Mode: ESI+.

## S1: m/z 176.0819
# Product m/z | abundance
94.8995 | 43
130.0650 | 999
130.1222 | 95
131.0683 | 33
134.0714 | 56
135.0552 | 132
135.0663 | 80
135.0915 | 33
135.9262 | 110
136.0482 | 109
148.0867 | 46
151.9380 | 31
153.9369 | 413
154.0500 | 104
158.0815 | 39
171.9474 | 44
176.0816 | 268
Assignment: Ion formula probably C9H10N3O+. The call may need more than this one scan. RT 10.6 min.

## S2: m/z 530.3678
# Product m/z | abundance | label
50.0030 | 51 | 
57.0703 | 91 | C4H9+
71.0857 | 419 | C5H11+
73.0287 | 999 | C3H5O2+
85.1011 | 341 | C6H13+
89.0598 | 842 | 
95.0855 | 60 | C7H11+
121.0647 | 540 | C8H9O+
122.9582 | 70 | 
133.0859 | 598 | 
165.0908 | 348 | C10H13O2+
177.1124 | 106 | 
209.1176 | 165 | C12H17O3+
247.2054 | 296 | C17H27O+
291.2318 | 119 | C19H31O2+
359.2067 | 461 | C18H31O7+ (C10H21NO lost)
Assignment: Tentatively CCCCCCCCc1ccc(OCCOCCOCCOCCOCCOCCOCC=O)cc1 or a related isomer (C28H48O8, [M+NH4]+). RT 10.7 min.

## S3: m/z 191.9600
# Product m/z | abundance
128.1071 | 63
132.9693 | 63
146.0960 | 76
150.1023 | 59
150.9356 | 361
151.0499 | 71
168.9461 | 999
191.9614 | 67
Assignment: Not annotated. RT 10.7 min.

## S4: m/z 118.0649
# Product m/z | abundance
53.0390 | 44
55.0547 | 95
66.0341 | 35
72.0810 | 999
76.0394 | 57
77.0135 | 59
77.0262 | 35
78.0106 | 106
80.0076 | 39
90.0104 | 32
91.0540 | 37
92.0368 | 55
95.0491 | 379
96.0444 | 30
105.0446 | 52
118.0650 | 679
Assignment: Ion formula probably C8H8N+. Much of the strong signal is not assigned to this ion. RT 12.0 min.

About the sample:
Acquired on: Q Exactive
Method: C18 RP-UHPLC positive mode, Q Exactive
Run type: blank
Project: SEED Grants - - Urine
